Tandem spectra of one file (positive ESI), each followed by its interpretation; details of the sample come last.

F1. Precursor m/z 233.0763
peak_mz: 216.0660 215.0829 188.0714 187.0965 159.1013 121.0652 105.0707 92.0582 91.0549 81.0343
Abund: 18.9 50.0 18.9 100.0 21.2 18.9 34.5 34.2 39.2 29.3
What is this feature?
Neutral losses: C2H8NO4P to 92.0582. By mass alone: 121.0652 C8H9O+, 105.0707 C8H9+, 91.0549 C7H7+, 81.0343 C5H5O+. Often a marker: 91.0549 (benzyl or tropylium); isomers are possible. No confident formula. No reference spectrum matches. Retention 657 s.

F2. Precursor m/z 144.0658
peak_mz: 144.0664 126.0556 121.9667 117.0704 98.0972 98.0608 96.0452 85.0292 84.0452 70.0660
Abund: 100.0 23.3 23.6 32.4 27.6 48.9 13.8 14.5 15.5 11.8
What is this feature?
Ion C6H10NO3+, likely [M+H]+ of C6H9NO3; structure open. (p = 0.80). Retention 668 s.
Assigned peaks: 70.0660: C4H8N+ | 84.0452: C4H6NO+ | 85.0292: C4H5O2+ | 96.0452: C5H6NO+ | 98.0608: C5H8NO+ | 126.0556: C6H8NO2+ | 144.0664: C6H10NO3+ precursor

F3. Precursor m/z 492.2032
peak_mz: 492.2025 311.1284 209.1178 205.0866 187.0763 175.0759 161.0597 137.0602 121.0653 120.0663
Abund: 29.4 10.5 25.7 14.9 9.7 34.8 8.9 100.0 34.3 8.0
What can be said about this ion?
Best ion formula, uncertain: C28H30NO7+. (p = 0.83). Retention 669 s.
Assigned peaks: 120.0663: C4H10NO3+ | 121.0653: C8H9O+ | 137.0602: C8H9O2+ | 161.0597: C10H9O2+ | 175.0759: C11H11O2+ | 187.0763: C12H11O2+ | 205.0866: C12H13O3+ | 209.1178: C12H17O3+ | 492.2025: C28H30NO7+ precursor

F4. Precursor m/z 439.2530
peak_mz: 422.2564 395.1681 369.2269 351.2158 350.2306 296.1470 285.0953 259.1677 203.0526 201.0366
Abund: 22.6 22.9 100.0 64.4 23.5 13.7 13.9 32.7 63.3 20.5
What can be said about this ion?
No confident formula. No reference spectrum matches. Retention 670 s.

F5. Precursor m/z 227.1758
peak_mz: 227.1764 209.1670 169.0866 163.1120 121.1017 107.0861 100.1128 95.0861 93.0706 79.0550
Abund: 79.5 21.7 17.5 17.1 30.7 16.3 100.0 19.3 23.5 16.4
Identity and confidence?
Best ion formula, uncertain: C12H23N2O2+. (p = 0.83). Retention 674 s.
Assigned peaks: 79.0550: C6H7+ | 93.0706: C7H9+ | 95.0861: C7H11+ | 100.1128: C6H14N+ | 107.0861: C8H11+ | 121.1017: C9H13+ | 163.1120: C11H15O+ | 227.1764: C12H23N2O2+ precursor

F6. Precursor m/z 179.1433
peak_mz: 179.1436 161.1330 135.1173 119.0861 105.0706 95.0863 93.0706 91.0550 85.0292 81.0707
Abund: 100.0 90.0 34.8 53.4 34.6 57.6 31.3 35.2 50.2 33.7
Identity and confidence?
Neutral losses: H2O to 161.1330. Candidate ion formulas, none certain: C12H19O+ 0.97. Assuming C12H19O+: peaks explained: 161.1330 C12H17+, 135.1173 C10H15+, 119.0861 C9H11+, 105.0706 C8H9+, 95.0863 C7H11+, 93.0706 C7H9+, 91.0550 C7H7+, 81.0707 C6H9+. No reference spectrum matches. Retention 677 s.

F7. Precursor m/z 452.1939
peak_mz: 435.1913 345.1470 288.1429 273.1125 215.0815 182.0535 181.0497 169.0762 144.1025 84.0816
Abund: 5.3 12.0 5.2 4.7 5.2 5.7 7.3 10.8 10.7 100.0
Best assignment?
By mass alone: 144.1025 C7H14NO2+, 84.0816 C5H10N+. Often a marker: 84.0816 (lysine or pipecolate immonium); isomers are possible. No confident formula. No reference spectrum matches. Retention 683 s.

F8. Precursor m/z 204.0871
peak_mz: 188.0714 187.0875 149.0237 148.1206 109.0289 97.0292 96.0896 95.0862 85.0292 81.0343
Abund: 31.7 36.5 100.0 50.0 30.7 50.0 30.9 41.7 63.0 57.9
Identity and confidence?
Best ion formula, uncertain: C8H14NO5+. Retention 683 s.

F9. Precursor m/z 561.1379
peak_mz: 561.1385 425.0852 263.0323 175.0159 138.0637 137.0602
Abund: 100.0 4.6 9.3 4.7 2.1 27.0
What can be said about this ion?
Candidate ion formulas, none certain: C28H26NaO11+ 0.78. If right, neutral C28H26O11, [M+Na]+. Assuming C28H26NaO11+: fragment formulas: 425.0852 C20H18NaO9+, 263.0323 C14H8NaO4+, 137.0602 C8H9O2+. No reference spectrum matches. Retention 688 s.

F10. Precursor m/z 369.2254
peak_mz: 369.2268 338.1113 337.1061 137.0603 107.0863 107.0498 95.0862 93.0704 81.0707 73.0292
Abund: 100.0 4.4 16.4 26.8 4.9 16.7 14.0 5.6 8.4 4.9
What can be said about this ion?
By mass alone: 137.0603 C8H9O2+, 107.0863 C8H11+, 107.0498 C7H7O+, 95.0862 C7H11+, 93.0704 C7H9+, 81.0707 C6H9+, 73.0292 C3H5O2+. No confident formula. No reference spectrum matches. Retention 698 s.

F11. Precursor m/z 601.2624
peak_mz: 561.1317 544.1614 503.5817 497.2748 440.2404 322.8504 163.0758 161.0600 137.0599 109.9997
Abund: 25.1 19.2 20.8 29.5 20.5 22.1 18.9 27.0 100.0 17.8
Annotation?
Best ion formula, uncertain: C30H42NaO11+. (p = 0.73). Retention 709 s.
Assigned peaks: 137.0599: C8H9O2+ | 161.0600: C10H9O2+ | 163.0758: C10H11O2+
Possible structures for C30H42O11 [M+Na]+ (probability): Brialalepolide B, CCCCCC(=O)OC1CC(O)C2(C)C=CC(OC(C)=O)C(C)(O)C2C(OC(C)=O)C23OC2(C)C(=O)OC3C=C1C 0.14 | none of these 0.86

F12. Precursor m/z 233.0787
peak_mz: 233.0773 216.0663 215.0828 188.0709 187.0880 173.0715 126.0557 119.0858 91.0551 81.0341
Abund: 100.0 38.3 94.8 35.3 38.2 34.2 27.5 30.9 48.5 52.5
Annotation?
By mass alone: 173.0715 C10H9N2O+, 126.0557 C6H8NO2+, 119.0858 C9H11+, 91.0551 C7H7+, 81.0341 C5H5O+. Often a marker: 91.0551 (benzyl or tropylium); isomers are possible. No confident formula. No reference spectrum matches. Retention 721 s.

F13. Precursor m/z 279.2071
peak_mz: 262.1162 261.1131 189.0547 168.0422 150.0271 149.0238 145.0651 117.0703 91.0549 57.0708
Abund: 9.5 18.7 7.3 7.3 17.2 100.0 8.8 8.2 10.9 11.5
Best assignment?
Best ion formula, uncertain: C16H27N2O2+. Much of the strong signal is not assigned to this ion. Retention 722 s.

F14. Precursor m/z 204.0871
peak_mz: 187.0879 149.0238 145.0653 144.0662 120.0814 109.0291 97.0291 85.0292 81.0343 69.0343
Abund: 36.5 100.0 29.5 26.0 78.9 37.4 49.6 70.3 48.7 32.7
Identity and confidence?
Best ion formula, uncertain: C8H14NO5+. (p = 0.79). Retention 728 s.
Assigned peaks: 69.0343: C4H5O+ | 81.0343: C5H5O+ | 85.0292: C4H5O2+ | 97.0291: C5H5O2+ | 109.0291: C6H5O2+ | 144.0662: C6H10NO3+
Possible structures for C8H15NO6 [M+H-H2O]+ (probability): N-Acetyl-glucopyranosylamine, CC(=O)NC1OC(CO)C(O)C(O)C1O 0.18 | none of these 0.82

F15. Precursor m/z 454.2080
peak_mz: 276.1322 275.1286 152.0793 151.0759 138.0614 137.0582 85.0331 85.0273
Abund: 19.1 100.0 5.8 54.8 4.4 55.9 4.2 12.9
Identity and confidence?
Ion C22H32NO9+, likely [M+NH4]+ of C22H28O9; structure open. Another ion of the same compound would help confirm this. (p = 0.75). Retention 739 s.
Assigned peaks: 151.0759: C9H11O2+ | 275.1286: C16H19O4+

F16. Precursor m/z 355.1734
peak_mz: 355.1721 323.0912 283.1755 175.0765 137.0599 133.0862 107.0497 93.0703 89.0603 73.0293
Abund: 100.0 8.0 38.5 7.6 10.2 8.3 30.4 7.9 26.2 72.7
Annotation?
By mass alone: 133.0862 C6H13O3+, 107.0497 C7H7O+, 93.0703 C7H9+, 89.0603 C4H9O2+. Often a marker: 89.0603 (polyethylene glycol unit); isomers are possible. No confident formula. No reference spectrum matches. Retention 740 s.

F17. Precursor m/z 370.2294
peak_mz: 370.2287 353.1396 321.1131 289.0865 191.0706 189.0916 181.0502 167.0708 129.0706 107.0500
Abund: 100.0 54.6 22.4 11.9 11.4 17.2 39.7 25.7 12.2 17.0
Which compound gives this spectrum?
By mass alone: 129.0706 C10H9+, 107.0500 C7H7O+. No confident formula. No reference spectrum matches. Retention 746 s.

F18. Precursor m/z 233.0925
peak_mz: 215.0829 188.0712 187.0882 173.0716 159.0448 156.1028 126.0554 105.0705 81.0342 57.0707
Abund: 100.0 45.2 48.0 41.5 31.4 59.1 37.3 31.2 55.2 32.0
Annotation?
Neutral losses: H2O to 215.0829, CH3NO to 188.0712, CH2O2 to 187.0882, C2H4O2 to 173.0716. By mass alone: 156.1028 C8H14NO2+, 126.0554 C6H8NO2+, 105.0705 C8H9+, 81.0342 C5H5O+. No confident formula. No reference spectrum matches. Retention 778 s.

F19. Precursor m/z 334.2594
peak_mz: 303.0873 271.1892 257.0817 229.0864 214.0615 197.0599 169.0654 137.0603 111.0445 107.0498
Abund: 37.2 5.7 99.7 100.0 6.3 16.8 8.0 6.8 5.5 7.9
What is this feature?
By mass alone: 111.0445 C6H7O2+, 107.0498 C7H7O+. No confident formula. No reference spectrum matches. Retention 783 s.

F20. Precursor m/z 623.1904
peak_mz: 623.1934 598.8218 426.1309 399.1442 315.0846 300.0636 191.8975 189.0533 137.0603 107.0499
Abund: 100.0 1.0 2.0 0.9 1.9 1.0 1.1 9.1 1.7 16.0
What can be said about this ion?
Ion C31H36KO11+, likely [M+K]+ of C31H36O11; structure open. Another ion of the same compound would help confirm this. (p = 0.74). Retention 785 s.
Assigned peaks: 107.0499: C7H7O+ | 137.0603: C8H9O2+ | 189.0533: C6H14KO4+ | 399.1442: C17H28KO8+ | 426.1309: C18H27KO9+• | 623.1934: C31H36KO11+ precursor

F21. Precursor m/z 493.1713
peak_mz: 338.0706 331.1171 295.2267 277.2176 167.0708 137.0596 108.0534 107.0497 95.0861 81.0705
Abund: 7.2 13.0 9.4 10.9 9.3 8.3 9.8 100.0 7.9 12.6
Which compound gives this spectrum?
Best ion formula, uncertain: C24H29O11+. (p = 0.81). Retention 792 s.
Assigned peaks: 81.0705: C6H9+ | 95.0861: C7H11+ | 107.0497: C7H7O+ | 137.0596: C8H9O2+ | 167.0708: C9H11O3+

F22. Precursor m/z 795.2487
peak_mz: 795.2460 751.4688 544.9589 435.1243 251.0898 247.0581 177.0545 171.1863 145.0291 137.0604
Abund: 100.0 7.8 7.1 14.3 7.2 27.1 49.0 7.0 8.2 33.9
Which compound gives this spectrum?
By mass alone: 171.1863 C10H23N2+, 137.0604 C8H9O2+. No confident formula. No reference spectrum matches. Retention 811 s.

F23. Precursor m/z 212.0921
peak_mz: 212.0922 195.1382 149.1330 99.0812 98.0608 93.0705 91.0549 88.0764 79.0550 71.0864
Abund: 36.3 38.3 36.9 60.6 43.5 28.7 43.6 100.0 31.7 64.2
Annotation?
Ion C10H14NO4+, likely [M+H]+ of C10H13NO4; structure open. (p = 0.84). Retention 823 s.
Assigned peaks: 71.0864: C5H11+ | 79.0550: C6H7+ | 88.0764: C4H10NO+ | 91.0549: C7H7+ | 93.0705: C7H9+ | 98.0608: C5H8NO+ | 99.0812: C6H11O+ | 212.0922: C10H14NO4+ precursor

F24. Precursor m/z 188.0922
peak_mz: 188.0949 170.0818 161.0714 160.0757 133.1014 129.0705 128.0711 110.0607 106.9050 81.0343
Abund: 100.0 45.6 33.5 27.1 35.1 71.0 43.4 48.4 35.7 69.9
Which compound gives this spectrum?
Neutral losses: H2O to 170.0818, C2H4O2 to 128.0711. By mass alone: 170.0818 C8H12NO3+, 128.0711 C6H10NO2+, 110.0607 C6H8NO+, 81.0343 C5H5O+. No confident formula. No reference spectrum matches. Retention 832 s.

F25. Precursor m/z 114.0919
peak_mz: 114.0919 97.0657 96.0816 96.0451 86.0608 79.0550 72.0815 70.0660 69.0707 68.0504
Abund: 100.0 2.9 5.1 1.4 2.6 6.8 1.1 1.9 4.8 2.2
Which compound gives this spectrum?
Ion C6H12NO+, likely [M+H]+ of C6H11NO; structure open. (p = 0.86). Retention 842 s.
Assigned peaks: 68.0504: C4H6N+ | 69.0707: C5H9+ | 70.0660: C4H8N+ | 72.0815: C4H10N+ | 79.0550: C6H7+ | 86.0608: C4H8NO+ | 96.0816: C6H10N+ | 97.0657: C6H9O+ | 114.0919: C6H12NO+ precursor
Possible structures for C6H11NO [M+H]+ (probability): Caprolactam, OC1=NCCCCC1 0.34 | none of these 0.66

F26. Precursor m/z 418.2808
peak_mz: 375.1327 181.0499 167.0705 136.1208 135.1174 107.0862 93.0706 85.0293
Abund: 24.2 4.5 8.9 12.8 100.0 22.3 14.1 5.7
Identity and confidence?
Best ion formula, uncertain: C21H40NO7+. (p = 0.60). Retention 844 s.
Assigned peaks: 85.0293: C4H5O2+ | 93.0706: C7H9+ | 107.0862: C8H11+ | 135.1174: C10H15+ | 167.0705: C9H11O3+ | 181.0499: C9H9O4+
Possible structures for C21H36O7 [M+NH4]+ (probability): C=CC(C)(CCC=C(C)C(O)CC=C(C)C)OC1OC(CO)C(O)C(O)C1O 0.14 | C=CC(C)(O)CCC=C(C)CCC=C(C)COC1OC(CO)C(O)C(O)C1O 0.03 | none of these 0.83

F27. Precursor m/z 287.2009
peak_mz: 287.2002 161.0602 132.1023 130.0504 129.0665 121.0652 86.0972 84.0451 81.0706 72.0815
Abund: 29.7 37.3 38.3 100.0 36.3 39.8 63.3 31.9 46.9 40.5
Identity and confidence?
By mass alone: 121.0652 C8H9O+, 86.0972 C5H12N+, 84.0451 C4H6NO+, 81.0706 C6H9+, 72.0815 C4H10N+. Often a marker: 86.0972 (leucine or isoleucine immonium), 84.0451 (glutamate or glutamine fragment); isomers are possible. No confident formula. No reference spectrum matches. Retention 855 s.

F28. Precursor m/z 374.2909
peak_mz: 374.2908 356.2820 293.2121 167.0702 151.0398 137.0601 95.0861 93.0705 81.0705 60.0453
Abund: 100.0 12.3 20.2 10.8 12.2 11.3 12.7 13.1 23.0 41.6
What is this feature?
Ion C20H40NO5+, likely [M+H]+ of C20H39NO5; structure open. (p = 0.84). Retention 872 s.
Assigned peaks: 60.0453: C2H6NO+ | 81.0705: C6H9+ | 93.0705: C7H9+ | 95.0861: C7H11+ | 137.0601: C8H9O2+ | 151.0398: C8H7O3+ | 167.0702: C9H11O3+ | 293.2121: C18H29O3+ | 356.2820: C20H38NO4+ | 374.2908: C20H40NO5+ precursor

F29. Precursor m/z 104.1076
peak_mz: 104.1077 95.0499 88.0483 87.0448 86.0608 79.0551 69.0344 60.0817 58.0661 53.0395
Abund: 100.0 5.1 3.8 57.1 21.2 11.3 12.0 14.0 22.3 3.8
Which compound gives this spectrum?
Composition C5H14NO+; not identified further. Retention 884 s.

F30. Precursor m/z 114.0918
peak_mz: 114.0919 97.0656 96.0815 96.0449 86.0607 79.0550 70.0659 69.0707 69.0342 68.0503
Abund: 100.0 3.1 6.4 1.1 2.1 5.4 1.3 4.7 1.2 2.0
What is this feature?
Ion C6H12NO+, likely [M+H]+ of C6H11NO; structure open. (p = 0.86). Retention 887 s.
Assigned peaks: 68.0503: C4H6N+ | 69.0342: C4H5O+ | 69.0707: C5H9+ | 70.0659: C4H8N+ | 79.0550: C6H7+ | 86.0607: C4H8NO+ | 96.0815: C6H10N+ | 97.0656: C6H9O+ | 114.0919: C6H12NO+ precursor
Possible structures for C6H11NO [M+H]+ (probability): Caprolactam, OC1=NCCCCC1 0.34 | none of these 0.66

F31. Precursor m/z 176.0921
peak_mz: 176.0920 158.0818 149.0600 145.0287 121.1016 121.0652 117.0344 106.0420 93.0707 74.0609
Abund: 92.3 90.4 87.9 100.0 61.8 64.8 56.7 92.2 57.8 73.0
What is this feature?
Ion C7H14NO4+, likely [M+H]+ of C7H13NO4; structure open. Retention 896 s.

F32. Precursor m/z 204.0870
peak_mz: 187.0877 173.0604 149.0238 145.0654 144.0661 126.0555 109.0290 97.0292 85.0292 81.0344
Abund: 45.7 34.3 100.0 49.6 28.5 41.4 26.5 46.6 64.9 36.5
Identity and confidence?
Best ion formula, uncertain: C8H14NO5+. (p = 0.79). Retention 900 s.
Assigned peaks: 81.0344: C5H5O+ | 85.0292: C4H5O2+ | 97.0292: C5H5O2+ | 109.0290: C6H5O2+ | 126.0555: C6H8NO2+ | 144.0661: C6H10NO3+
Possible structures for C8H15NO6 [M+H-H2O]+ (probability): N-Acetyl-glucopyranosylamine, CC(=O)NC1OC(CO)C(O)C(O)C1O 0.21 | none of these 0.79

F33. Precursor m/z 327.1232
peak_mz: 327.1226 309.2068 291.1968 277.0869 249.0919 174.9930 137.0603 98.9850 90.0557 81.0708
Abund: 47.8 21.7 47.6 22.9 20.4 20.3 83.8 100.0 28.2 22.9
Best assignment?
Best ion formula, uncertain: C19H19O5+. (p = 0.58). Retention 906 s.
Assigned peaks: 81.0708: C6H9+ | 137.0603: C8H9O2+ | 249.0919: C17H13O2+ | 277.0869: C18H13O3+ | 327.1226: C19H19O5+ precursor

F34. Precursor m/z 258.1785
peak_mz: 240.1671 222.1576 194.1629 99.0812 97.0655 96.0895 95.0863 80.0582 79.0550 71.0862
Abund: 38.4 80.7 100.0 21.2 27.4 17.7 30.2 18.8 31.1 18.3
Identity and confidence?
Composition C14H25O4+; not identified further. What was isolated is the M+1 isotope of that ion. Retention 911 s.

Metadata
Organism: Cyrtopodium glutiniferum
MS platform: Q Exactive Plus
Preparation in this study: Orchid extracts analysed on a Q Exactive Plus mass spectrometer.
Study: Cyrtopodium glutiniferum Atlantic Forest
